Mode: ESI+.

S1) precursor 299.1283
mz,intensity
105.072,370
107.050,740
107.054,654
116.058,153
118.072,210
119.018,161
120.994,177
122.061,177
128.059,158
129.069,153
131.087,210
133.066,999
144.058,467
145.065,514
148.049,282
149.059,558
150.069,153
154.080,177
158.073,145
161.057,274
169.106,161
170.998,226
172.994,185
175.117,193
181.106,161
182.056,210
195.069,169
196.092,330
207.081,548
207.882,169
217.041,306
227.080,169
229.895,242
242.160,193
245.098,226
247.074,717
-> Main product ions: 247.074 C17H11O2+, 245.098 C18H13O+, 207.081 C15H11O+, 149.059 C9H9O2+, 145.065 C10H9O+, 107.050 C7H7O+. Tentative composition C18H19O4+. Some main peaks are unassigned, so the spectrum may be mixed. RT = 5.5 min Collision energy 15.

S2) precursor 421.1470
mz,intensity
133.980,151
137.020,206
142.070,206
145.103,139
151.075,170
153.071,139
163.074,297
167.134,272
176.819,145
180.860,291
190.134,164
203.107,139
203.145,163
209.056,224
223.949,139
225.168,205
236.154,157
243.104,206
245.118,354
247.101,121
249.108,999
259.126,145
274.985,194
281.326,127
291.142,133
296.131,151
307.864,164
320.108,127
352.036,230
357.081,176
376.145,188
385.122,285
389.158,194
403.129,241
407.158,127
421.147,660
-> Ion formula C19H26NaO9+; adduct and structure open. This scan alone may not settle the call. RT = 5.6 min Collision energy 15.

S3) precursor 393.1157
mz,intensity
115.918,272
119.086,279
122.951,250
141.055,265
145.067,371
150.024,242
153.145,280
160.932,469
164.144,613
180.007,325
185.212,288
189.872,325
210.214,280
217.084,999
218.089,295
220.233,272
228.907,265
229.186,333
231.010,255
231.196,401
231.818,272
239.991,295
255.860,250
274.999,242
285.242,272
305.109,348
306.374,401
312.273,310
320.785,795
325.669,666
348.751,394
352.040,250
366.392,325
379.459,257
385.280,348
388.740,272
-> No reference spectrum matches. Formula: undetermined. Losses from the precursor: C6H8O6 to 217.084. By mass alone: 164.144 C11H18N+, 119.086 C9H11+. RT = 5.7 min Collision energy 15.

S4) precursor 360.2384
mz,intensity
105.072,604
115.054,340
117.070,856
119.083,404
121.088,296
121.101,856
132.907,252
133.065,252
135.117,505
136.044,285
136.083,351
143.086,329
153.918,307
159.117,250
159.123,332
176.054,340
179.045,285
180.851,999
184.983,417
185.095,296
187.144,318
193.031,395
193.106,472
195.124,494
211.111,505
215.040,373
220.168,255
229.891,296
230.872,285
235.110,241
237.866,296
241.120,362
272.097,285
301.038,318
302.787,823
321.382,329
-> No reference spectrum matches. Formula: undetermined. By mass alone: 159.123 C6H15N4O+, 159.117 C12H15+, 143.086 C11H11+, 135.117 C10H15+, 117.070 C9H9+, 115.054 C9H7+. RT = 5.8 min Collision energy 15.

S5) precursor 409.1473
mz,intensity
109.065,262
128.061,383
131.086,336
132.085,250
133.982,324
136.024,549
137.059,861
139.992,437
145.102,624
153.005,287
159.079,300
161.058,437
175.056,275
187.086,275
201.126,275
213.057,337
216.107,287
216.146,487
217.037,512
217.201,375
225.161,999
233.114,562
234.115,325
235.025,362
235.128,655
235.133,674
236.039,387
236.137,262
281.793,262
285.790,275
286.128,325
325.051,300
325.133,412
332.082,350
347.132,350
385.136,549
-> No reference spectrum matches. Formula: undetermined. Losses from the precursor: C6H8O6 to 233.114. By mass alone: 145.102 C11H13+, 131.086 C10H11+. RT = 5.8 min Collision energy 15.

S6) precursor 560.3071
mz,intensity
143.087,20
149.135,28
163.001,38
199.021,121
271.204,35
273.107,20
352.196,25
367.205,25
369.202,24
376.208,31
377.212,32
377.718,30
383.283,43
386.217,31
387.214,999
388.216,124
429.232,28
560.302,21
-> Tentative composition C27H46NO11+. This ion alone may not settle the call. Some main peaks are unassigned, so the spectrum may be mixed. RT = 6.2 min Collision energy 15.

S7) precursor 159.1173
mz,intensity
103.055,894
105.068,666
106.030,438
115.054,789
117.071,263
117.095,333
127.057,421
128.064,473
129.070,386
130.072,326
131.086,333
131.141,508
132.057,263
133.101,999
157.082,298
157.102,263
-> Tentative composition C12H15+. RT = 6.3 min Collision energy 15.

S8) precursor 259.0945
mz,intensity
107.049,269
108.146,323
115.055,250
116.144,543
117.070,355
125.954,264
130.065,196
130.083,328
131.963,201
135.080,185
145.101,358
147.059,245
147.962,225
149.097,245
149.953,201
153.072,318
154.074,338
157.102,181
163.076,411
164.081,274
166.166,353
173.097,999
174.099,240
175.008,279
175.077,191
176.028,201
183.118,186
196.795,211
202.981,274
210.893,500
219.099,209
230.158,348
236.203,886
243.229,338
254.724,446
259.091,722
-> Tentative composition C13H16NaO4+. This ion alone may not settle the call. Some main peaks are unassigned, so the spectrum may be mixed. RT = 6.4 min Collision energy 15.

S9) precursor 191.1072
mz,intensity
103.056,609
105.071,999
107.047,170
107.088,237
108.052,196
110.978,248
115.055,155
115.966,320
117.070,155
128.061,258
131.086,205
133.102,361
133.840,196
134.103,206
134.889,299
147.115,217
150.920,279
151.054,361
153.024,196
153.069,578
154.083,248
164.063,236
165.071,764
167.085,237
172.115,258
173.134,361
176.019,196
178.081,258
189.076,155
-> Tentative composition C12H15O2+. Some main peaks are unassigned, so the spectrum may be mixed. RT = 6.4 min Collision energy 15.

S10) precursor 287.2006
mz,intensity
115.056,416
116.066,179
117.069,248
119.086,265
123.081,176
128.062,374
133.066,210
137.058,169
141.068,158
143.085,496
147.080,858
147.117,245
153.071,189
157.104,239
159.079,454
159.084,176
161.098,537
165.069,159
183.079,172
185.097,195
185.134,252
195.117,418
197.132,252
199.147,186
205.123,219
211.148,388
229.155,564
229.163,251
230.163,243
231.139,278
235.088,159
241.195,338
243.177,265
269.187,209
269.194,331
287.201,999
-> Likely formula C19H26O2 ([M+H]+, ion C19H27O2+). RT = 6.6 min Collision energy 15.
Structure candidates for C19H26O2 [M+H]+, most likely first: 0.07 Methyldienolone, CC1(O)CCC2C3CCC4=CC(=O)CCC4=C3CCC21C; 0.03 CC12CCC3C(C(=O)CC4CCCCC43C)C1=CC(=O)C2; 0.90 not listed

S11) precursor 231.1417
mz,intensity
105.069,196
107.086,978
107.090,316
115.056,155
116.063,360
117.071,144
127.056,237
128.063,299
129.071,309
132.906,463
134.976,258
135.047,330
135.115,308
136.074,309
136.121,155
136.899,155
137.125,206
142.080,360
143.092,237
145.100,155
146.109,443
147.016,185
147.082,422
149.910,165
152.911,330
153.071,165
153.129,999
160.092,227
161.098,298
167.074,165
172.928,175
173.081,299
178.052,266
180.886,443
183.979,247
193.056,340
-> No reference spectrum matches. Formula: undetermined. By mass alone: 153.129 C10H17O+. RT = 6.7 min Collision energy 15.

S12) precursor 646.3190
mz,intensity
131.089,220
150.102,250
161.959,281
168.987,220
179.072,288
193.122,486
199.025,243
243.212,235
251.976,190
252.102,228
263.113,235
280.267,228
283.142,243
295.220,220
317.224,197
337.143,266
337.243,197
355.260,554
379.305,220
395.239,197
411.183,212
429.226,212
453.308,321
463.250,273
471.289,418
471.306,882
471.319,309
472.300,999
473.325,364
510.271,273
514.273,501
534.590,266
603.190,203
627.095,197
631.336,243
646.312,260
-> Likely formula C32H49NO11 ([M+Na]+, ion C32H49NNaO11+). Likely class: Steroids and steroid derivatives. This ion alone may not settle the call. RT = 6.7 min Collision energy 15.

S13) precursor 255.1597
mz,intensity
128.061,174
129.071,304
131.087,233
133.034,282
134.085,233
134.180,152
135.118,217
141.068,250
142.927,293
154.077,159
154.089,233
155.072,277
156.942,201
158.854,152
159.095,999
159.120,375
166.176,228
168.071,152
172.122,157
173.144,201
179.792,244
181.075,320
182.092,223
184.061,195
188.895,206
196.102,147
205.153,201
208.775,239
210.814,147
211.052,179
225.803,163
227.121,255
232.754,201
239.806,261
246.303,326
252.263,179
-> Ion formula C14H23O4+; adduct and structure open. May be an in-source fragment. Some main peaks are unassigned, so the spectrum may be mixed. RT = 6.8 min Collision energy 15.

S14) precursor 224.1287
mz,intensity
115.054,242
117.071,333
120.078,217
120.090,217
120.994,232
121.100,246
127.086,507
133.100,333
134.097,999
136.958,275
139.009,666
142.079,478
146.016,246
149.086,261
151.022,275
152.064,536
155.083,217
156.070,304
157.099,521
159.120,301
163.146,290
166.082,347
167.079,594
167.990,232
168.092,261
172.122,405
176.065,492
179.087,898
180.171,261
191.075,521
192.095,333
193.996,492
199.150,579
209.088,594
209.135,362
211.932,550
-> Tentative composition C12H18NO3+. This scan alone may not settle the call. Some main peaks are unassigned, so the spectrum may be mixed. RT = 6.9 min Collision energy 15.

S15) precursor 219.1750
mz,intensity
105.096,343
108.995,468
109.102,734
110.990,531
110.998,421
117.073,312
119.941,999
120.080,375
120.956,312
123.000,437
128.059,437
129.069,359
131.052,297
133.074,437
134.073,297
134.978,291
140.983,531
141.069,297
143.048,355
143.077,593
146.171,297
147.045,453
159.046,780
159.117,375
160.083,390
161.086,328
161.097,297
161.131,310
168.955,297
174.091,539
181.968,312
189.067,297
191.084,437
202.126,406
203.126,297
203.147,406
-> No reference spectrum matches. Formula: undetermined. By mass alone: 159.117 C12H15+, 109.102 C8H13+. RT = 7.0 min Collision energy 15.

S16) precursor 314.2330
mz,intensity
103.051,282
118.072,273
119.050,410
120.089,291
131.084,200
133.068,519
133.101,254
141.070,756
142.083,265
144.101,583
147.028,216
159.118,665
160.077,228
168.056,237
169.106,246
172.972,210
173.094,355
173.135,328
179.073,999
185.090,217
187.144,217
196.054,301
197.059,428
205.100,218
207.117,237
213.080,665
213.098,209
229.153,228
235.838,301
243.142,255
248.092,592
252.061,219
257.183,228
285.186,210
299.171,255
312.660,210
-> Tentative composition C17H32NO4+. This scan alone may not settle the call. Some main peaks are unassigned, so the spectrum may be mixed. RT = 7.0 min Collision energy 15.

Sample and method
MS platform: Waters SYNAPT G2-S
